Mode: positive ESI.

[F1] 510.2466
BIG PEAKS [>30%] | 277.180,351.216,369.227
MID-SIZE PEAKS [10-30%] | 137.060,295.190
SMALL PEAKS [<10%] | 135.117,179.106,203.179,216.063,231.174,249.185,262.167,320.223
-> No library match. Formula candidates: C27H37NNaO7+ 0.16. tR 5.5 min.

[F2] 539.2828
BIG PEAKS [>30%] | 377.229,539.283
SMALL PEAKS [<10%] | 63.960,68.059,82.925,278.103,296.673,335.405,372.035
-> Ion formula probably C26H44NaO10+. (p = 0.83). tR 5.5 min.
Assigned peaks: 377.229 C20H34NaO5+; 539.283 precursor

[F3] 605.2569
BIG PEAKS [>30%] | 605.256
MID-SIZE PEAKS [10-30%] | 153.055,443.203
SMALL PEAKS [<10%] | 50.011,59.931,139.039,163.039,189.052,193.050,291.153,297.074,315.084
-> Ion formula probably C29H42NaO12+. (p = 0.82). tR 5.5 min.
Assigned peaks: 139.039 C7H7O3+; 153.055 C8H9O3+; 163.039 C9H7O3+; 189.052 C9H10NaO3+; 193.050 C10H9O4+; 297.074 C15H14NaO5+; 315.084 C15H16NaO6+; 605.256 precursor

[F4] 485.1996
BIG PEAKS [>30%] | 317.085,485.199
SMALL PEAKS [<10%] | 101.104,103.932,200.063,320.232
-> Ion formula probably C21H34NaO11+. (p = 0.81). tR 5.6 min.
Assigned peaks: 317.085 C11H18NaO9+; 485.199 precursor

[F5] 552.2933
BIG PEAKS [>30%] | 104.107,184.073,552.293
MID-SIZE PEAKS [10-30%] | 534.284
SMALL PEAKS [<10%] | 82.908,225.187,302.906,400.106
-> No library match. Formula candidates: C25H47NO10P+ 0.47; C30H43NNaO7+ 0.27; C32H42NO7+ 0.23. Losses from the precursor: H2O to 534.284. Fragments with one fitting formula: 104.107 C5H14NO+. Possible markers: 104.107 (choline). tR 5.6 min.

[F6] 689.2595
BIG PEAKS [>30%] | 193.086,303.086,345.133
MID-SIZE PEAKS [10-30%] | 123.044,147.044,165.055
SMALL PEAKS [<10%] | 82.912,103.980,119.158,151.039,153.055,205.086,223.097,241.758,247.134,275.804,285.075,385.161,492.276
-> Possibly a dimer of the ion at 345.133. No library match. No formula scored well. Fragments with one fitting formula: 153.055 C8H9O3+, 123.044 C7H7O2+. tR 5.8 min.

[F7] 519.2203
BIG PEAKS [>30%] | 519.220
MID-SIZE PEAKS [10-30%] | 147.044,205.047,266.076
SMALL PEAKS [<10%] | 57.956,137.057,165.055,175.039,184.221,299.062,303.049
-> Ion formula probably C25H36NaO10+. (p = 0.86). tR 5.9 min.
Assigned peaks: 137.057 C6H10NaO2+; 147.044 C9H7O2+; 165.055 C9H9O3+; 175.039 C10H7O3+; 205.047 C9H10NaO4+; 266.076 C11H15NaO6+•; 303.049 C13H12NaO7+; 519.220 precursor

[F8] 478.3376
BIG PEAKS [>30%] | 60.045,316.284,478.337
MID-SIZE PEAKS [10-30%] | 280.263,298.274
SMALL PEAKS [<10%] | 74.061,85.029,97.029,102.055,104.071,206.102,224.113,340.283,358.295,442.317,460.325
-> A weak lead: HexCer 18:0;O2, C24H47NO8, [M+H]+. (p = 0.62). tR 6.4 min.
Assigned peaks: 60.045 C2H6NO+; 85.029 C4H5O2+; 206.102 C8H16NO5+; 224.113 C8H18NO6+; 298.274 C18H36NO2+; 316.284 C18H38NO3+; 358.295 C20H40NO4+; 478.337 precursor

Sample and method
Species: Vaccinium macrocarpon
Instrument: Orbitrap Fusion
Sample: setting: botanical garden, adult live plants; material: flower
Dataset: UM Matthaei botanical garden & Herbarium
Tags: Plant peptides
